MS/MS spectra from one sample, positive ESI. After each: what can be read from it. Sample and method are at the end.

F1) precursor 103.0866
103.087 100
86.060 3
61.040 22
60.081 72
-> Precursor loses C3H6 to 61.040, HNCO to 60.081. Main product ions: 86.060 C4H8NO+, 60.081 C3H10N+. Likely propylurea, CCCNC(N)=O (C4H10N2O, [M+H]+). Class: Organic carbonic acids and derivatives.
Ranked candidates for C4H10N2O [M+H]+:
propylurea, CCCNC(N)=O (78%)
something else (22%)

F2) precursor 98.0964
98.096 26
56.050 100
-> Precursor loses C3H6 to 56.050. Tentatively Diallylamine, C=CCNCC=C (C6H11N, [M+H]+).
Ranked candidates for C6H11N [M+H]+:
Diallylamine, C=CCNCC=C (56%)
something else (44%)
